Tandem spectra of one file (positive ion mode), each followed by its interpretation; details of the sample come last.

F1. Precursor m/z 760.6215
strong (>30%): 184.073 [C5H15NO4P+]
Interpretation: Probably PC O-35:1, C43H86NO7P, as [M+H]+. The spectrum may be mixed. Elutes at 8.3 min. Collision energy 23.

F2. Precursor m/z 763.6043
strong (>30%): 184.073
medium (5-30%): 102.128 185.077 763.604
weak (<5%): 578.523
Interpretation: Tentatively the lipid PC 34:0 (C42H84NO8P, [M+H]+). What was isolated is the M+1 isotope of that ion. Elutes at 8.3 min. Collision energy 23.

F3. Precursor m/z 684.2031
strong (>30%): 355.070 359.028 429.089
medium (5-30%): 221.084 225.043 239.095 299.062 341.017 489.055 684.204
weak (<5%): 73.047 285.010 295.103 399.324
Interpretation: Reads as siloxane background ion. Elutes at 8.3 min. Collision energy 23.

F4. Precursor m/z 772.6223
strong (>30%): 184.073 [C5H15NO4P+]
medium (5-30%): 772.626 [C44H87NO7P+ precursor]
Interpretation: Probably PC O-36:2, C44H86NO7P, as [M+H]+. Elutes at 8.3 min. Collision energy 23.

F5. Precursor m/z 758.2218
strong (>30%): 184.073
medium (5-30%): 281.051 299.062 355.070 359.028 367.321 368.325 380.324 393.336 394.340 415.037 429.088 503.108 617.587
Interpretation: Reads as siloxane background ion. The spectrum may be mixed. Elutes at 8.3 min. Collision energy 23.

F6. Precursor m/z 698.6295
strong (>30%): 102.128 [C6H16N+]
medium (5-30%): 117.009 161.805 162.913 221.084 239.095 295.103 369.123 438.003 579.535 [C37H71O4+] 601.518 660.694 680.580
weak (<5%): 198.234
Interpretation: Ion formula probably C42H84NO6+. A better scan would help confirm this. Elutes at 8.3 min. Collision energy 23.

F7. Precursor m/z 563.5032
strong (>30%): 69.070 [C5H9+] 71.086 [C5H11+] 81.070 [C6H9+] 83.086 [C6H11+] 85.101 [C6H13+] 95.086 [C7H11+] 97.101 [C7H13+] 109.101 [C8H13+] 137.132 [C10H17+] 251.237 [C17H31O+] 253.253 [C17H33O+] 284.295 298.310 563.504 [C36H67O4+ precursor]
Interpretation: Ion formula probably C36H67O4+. Elutes at 8.4 min. Collision energy 23.

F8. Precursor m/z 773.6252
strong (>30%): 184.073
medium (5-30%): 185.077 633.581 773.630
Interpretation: Probably PC O-36:2, C44H86NO7P, as [M+H]+. What was isolated is the M+1 isotope of that ion. Elutes at 8.4 min. Collision energy 23.

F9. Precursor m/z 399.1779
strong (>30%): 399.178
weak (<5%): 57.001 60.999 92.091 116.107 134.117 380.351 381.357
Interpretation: Ion formula probably C21H28NaO6+. This ion alone may not settle the call. Elutes at 8.4 min. Collision energy 23.

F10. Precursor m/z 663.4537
strong (>30%): 551.328 [C34H48O4P+] 607.391 [C38H56O4P+ (C4H8 lost)] 663.453 [C42H64O4P+ precursor]
medium (5-30%): 380.353 495.266 [C30H40O4P+]
weak (<5%): 381.355 552.329 608.396
Interpretation: Likely Tris(2,4-di-tert-butylphenyl)phosphate, CC(C)(C)c1ccc(OP(=O)(Oc2ccc(C(C)(C)C)cc2C(C)(C)C)Oc2ccc(C(C)(C)C)cc2C(C)(C)C)c(C(C)(C)C)c1 (C42H63O4P, [M+H]+). Elutes at 8.4 min. Collision energy 23.
Ranked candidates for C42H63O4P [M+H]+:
  Tris(2,4-di-tert-butylphenyl)phosphate, CC(C)(C)c1ccc(OP(=O)(Oc2ccc(C(C)(C)C)cc2C(C)(C)C)Oc2ccc(C(C)(C)C)cc2C(C)(C)C)c(C(C)(C)C)c1: 78%
  other: 22%

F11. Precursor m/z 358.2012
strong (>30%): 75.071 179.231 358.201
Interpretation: Ion formula probably C21H28NO4+. A better scan would help confirm this. Elutes at 8.4 min. Collision energy 23.

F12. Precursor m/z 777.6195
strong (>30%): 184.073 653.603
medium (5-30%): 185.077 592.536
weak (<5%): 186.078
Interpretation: [M+H]+ of PC 35:0, C43H86NO8P. What was isolated is the M+1 isotope of that ion. Elutes at 8.4 min. Collision energy 23.

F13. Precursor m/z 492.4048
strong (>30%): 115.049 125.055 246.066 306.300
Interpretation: Ion formula probably C30H54NO4+. A better scan would help confirm this. Elutes at 8.4 min. Collision energy 23.

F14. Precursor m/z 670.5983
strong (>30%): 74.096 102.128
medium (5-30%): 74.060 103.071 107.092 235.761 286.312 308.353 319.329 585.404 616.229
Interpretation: Composition C40H80NO6+; not identified further. Class: Glycerolipids. A better scan would help confirm this. Elutes at 8.4 min. Collision energy 23.

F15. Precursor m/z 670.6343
strong (>30%): 102.128 [C6H16N+]
medium (5-30%): 71.956 74.096 [C4H12N+] 90.061 228.074 301.210 318.697 506.092
Interpretation: Tentatively the lipid Cer 41:0;O4 (C41H83NO5, [M+H]+). A better scan would help confirm this. Elutes at 8.4 min. Collision energy 23.

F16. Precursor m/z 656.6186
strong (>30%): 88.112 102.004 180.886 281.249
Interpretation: Composition C40H82NO5+; not identified further. A better scan would help confirm this. Elutes at 8.5 min. Collision energy 23.

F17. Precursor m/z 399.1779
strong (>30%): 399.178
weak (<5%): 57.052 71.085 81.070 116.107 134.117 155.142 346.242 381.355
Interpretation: Ion formula probably C21H28NaO6+. This ion alone may not settle the call. Elutes at 8.5 min. Collision energy 23.

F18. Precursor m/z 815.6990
strong (>30%): 184.073 [C5H15NO4P+]
weak (<5%): 185.077 815.708 [C47H96N2O6P+ precursor]
Interpretation: Probably SM 42:1;O2, C47H95N2O6P, as [M+H]+. Elutes at 8.5 min. Collision energy 23.

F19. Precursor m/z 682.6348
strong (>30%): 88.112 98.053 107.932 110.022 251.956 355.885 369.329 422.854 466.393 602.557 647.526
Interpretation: Ion formula probably C42H84NO5+. Some main peaks are unassigned, so the spectrum may be mixed. Elutes at 8.6 min. Collision energy 23.

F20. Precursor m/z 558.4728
strong (>30%): 369.300 [C22H41O4+] 397.331 [C24H45O4+]
medium (5-30%): 133.086 135.057 155.846 158.143 319.772 322.863 372.162 398.336 489.913 504.153 534.118 541.393
Interpretation: Ion formula probably C32H64NO6+. Elutes at 8.6 min. Collision energy 23.

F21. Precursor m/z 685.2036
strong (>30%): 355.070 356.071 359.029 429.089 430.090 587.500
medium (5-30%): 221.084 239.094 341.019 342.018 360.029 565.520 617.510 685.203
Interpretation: Reads as siloxane background ion. The spectrum may be mixed. Elutes at 8.6 min. Collision energy 23.

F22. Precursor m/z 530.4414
strong (>30%): 115.012 138.839 266.175 [C15H24NO3+] 369.300 [C22H41O4+]
medium (5-30%): 384.956 415.491
Interpretation: Ion formula probably C30H60NO6+. Elutes at 8.6 min. Collision energy 23.

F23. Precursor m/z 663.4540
strong (>30%): 551.328 [C34H48O4P+] 607.390 [C38H56O4P+ (C4H8 lost)] 663.454 [C42H64O4P+ precursor]
medium (5-30%): 380.352 381.355 495.265 [C30H40O4P+] 608.394
weak (<5%): 645.599
Interpretation: Likely Tris(2,4-di-tert-butylphenyl)phosphate, CC(C)(C)c1ccc(OP(=O)(Oc2ccc(C(C)(C)C)cc2C(C)(C)C)Oc2ccc(C(C)(C)C)cc2C(C)(C)C)c(C(C)(C)C)c1 (C42H63O4P, [M+H]+). Elutes at 8.6 min. Collision energy 23.
Ranked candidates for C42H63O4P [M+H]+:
  Tris(2,4-di-tert-butylphenyl)phosphate, CC(C)(C)c1ccc(OP(=O)(Oc2ccc(C(C)(C)C)cc2C(C)(C)C)Oc2ccc(C(C)(C)C)cc2C(C)(C)C)c(C(C)(C)C)c1: 78%
  other: 22%

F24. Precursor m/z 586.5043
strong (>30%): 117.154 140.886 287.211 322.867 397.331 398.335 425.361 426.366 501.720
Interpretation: Ion formula probably C34H68NO6+. Elutes at 8.6 min. Collision energy 23.

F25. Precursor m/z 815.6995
strong (>30%): 184.073 [C5H15NO4P+]
medium (5-30%): 185.077
Interpretation: Probably SM 42:1;O2, C47H95N2O6P, as [M+H]+. Elutes at 8.6 min. Collision energy 23.

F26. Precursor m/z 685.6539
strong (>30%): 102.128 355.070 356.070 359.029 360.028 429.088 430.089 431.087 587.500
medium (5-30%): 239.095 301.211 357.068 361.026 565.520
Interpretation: Reads as siloxane background ion. Elutes at 8.7 min. Collision energy 23.

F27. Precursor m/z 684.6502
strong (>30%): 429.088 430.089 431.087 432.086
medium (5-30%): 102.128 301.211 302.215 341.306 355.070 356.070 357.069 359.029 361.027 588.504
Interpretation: Ion formula probably C42H86NO5+. Some main peaks are unassigned, so the spectrum may be mixed. Elutes at 8.7 min. Collision energy 23.

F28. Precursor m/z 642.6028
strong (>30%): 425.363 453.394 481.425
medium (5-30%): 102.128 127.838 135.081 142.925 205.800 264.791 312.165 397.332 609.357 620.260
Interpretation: Ion formula probably C39H80NO5+. This spectrum alone may not be enough to confirm it. Some main peaks are unassigned, so the spectrum may be mixed. Elutes at 8.7 min. Collision energy 23.

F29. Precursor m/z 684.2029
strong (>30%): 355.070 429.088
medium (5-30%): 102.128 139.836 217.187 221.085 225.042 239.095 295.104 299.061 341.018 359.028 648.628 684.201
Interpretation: Reads as siloxane background ion. The spectrum may be mixed. Elutes at 8.7 min. Collision energy 23.

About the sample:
Organism: Homo sapiens
Instrument: Thermo Orbitrap Exploris 240
Time: 24 hours post infection
Strain: HFF-hTERT fibroblasts
Treatment: HCMV infection (TB40/E-GFP)
Material: cultured fibroblast cells
Run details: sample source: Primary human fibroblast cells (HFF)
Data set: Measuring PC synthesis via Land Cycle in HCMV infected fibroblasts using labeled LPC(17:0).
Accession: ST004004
